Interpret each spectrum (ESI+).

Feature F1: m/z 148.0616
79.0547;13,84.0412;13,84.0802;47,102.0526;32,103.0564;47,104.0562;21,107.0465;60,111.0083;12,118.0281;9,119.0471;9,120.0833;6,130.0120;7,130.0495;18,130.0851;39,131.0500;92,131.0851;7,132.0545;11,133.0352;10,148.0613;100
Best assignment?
Tentative composition C5H10NO4+. This scan alone may not settle the call. Retention time: 49 s.

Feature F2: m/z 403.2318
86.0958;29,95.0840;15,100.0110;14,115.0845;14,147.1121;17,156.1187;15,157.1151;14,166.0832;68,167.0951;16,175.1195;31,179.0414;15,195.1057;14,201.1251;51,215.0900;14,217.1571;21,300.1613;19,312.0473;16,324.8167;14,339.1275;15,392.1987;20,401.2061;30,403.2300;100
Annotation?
Small ions: 147.1121 C6H15N2O2+, 86.0958 C5H12N+. Formula: undetermined. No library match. Retention time: 68 s.

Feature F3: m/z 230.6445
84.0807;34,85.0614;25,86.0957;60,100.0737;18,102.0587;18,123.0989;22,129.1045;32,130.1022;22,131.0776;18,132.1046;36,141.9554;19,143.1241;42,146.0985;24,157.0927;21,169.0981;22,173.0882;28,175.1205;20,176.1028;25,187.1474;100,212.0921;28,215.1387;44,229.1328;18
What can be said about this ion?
Formula: undetermined. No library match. Retention time: 71 s.

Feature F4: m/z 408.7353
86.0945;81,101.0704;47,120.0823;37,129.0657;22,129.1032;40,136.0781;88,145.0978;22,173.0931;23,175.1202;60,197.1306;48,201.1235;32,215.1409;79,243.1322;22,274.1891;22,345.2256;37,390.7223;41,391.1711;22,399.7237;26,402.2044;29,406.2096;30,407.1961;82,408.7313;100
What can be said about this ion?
Losses from the precursor: H2O to 390.7223. Small ions: 101.0704 C4H9N2O+. Formula: undetermined. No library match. Retention time: 120 s.

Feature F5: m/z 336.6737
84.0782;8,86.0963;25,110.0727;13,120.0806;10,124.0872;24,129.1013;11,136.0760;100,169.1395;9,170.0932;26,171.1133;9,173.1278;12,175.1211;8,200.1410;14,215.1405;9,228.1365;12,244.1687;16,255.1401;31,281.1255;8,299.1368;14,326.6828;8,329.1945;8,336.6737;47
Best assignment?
Small ions: 86.0963 C5H12N+. Formula: undetermined. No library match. Retention time: 123 s.

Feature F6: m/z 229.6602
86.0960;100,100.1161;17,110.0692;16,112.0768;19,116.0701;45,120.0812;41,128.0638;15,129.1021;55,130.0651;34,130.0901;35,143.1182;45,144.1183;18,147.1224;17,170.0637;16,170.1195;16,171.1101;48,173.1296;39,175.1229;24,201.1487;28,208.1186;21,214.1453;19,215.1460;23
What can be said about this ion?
Formula: undetermined. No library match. Retention time: 125 s.

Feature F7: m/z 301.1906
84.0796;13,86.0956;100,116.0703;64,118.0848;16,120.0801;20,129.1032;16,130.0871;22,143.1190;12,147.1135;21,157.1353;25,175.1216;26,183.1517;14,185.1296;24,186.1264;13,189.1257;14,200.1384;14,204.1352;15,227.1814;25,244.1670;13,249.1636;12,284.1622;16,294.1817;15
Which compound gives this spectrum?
Losses from the precursor: NH3 to 284.1622. Formula candidates: C18H25N2O2+ 0.67; C13H25N4O4+ 0.31. Top candidate: [M+H]+ of C18H24N2O2. If C18H25N2O2+: assigned ions: 284.1622 C18H22NO2+, 227.1814 C17H23+, 189.1257 C13H17O+, 186.1264 C13H16N+, 185.1296 C9H17N2O2+, 175.1216 C11H15N2+, 147.1135 C6H15N2O2+, 143.1190 C7H15N2O+, 130.0871 C6H12NO2+, 129.1032 C6H13N2O+, 120.0801 C8H10N+, 118.0848 C5H12NO2+, 116.0703 C5H10NO2+, 86.0956 C5H12N+, 84.0796 C5H10N+. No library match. Retention time: 128 s.

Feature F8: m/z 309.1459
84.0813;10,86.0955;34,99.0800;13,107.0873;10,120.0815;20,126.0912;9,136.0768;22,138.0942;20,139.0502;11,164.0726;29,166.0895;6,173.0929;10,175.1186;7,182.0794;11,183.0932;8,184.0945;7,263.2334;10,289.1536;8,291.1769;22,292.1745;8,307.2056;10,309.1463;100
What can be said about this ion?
Tentative composition C15H21N2O5+. This scan alone may not settle the call. Retention time: 189 s.

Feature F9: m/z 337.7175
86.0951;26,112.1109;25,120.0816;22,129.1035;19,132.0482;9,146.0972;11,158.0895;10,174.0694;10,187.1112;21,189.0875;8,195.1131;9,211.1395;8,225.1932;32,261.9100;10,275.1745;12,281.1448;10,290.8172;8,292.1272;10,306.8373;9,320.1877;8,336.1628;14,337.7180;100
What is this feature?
Small ions: 129.1035 C6H13N2O+, 120.0816 C8H10N+, 112.1109 C7H14N+, 86.0951 C5H12N+. Formula: undetermined. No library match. Retention time: 202 s.

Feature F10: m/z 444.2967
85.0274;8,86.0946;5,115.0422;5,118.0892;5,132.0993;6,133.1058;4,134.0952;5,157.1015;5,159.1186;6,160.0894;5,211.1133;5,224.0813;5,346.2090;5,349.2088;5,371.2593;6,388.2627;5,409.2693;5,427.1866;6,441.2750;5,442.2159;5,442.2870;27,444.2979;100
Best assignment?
Small ions: 157.1015 C12H13+. Formula: undetermined. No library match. Retention time: 243 s.

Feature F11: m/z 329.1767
86.0929;7,111.0515;5,119.0750;5,147.1179;8 C11H15+,161.1149;5,163.0737;5,167.0917;7,170.1053;5,182.1018;8,187.1542;7,189.0916;12 C12H13O2+,203.1074;5 C13H15O2+,215.1118;8,227.1076;21 C15H15O2+,237.1672;36,238.1703;5,255.1794;7,266.1672;5,283.1713;100 C19H23O2+,284.1717;9,321.7092;6,329.1737;26 C20H25O4+ precursor
Annotation?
Likely formula C20H24O4 ([M+H]+, ion C20H25O4+). Retention time: 294 s.

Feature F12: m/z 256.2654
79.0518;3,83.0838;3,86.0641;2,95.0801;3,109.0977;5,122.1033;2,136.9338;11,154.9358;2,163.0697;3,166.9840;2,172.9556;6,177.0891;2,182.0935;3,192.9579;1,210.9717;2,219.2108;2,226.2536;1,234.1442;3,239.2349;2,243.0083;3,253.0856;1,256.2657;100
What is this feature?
Tentative composition C16H34NO+. This scan alone may not settle the call. Retention time: 433 s.

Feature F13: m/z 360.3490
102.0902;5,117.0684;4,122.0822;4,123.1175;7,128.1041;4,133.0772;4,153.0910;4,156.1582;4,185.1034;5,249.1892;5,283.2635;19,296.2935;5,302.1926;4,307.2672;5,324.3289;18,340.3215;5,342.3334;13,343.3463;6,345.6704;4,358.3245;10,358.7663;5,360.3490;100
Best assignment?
Tentative composition C21H46NO3+. Retention time: 484 s.

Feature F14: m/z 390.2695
81.0709;14 C6H9+,83.0826;10,85.0999;11 C6H13+,95.0840;12 C7H11+,97.1015;8 C7H13+,99.0473;7,121.0987;17,126.0223;100 C2H8NO3S+,131.0007;7,135.1159;12 C10H15+,151.1475;8 C11H19+,165.1672;10,201.1644;9 C15H21+,265.2455;7,328.3216;10,353.2360;9,355.2773;8,357.2886;8,373.2834;10,388.2574;9,388.3391;17,390.2677;98 C20H40NO4S+ precursor
What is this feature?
Probably FA 18:1 amide of taurine, C20H39NO4S, as [M+H]+. Retention time: 493 s.

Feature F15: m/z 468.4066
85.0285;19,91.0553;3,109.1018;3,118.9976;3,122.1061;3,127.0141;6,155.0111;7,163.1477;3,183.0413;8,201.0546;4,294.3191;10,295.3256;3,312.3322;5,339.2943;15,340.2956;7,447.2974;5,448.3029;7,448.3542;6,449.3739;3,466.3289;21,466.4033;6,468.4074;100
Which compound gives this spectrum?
Small ions: 109.1018 C8H13+, 85.0285 C4H5O2+. Formula: undetermined. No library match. Retention time: 561 s.

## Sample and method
Organism or sample type: Mus musculus
Mass spectrometer: maXis
Sample metadata: treatment: high-fat diet; time: 11 months; method: reverse phase C18, ESI positive, maXis Impact HD; antibiotics: none; genotype: Iga knockout; material: feces; strain: C57Bl/6; extract: ethanol-water (9:1); health: obese no IgA
Project: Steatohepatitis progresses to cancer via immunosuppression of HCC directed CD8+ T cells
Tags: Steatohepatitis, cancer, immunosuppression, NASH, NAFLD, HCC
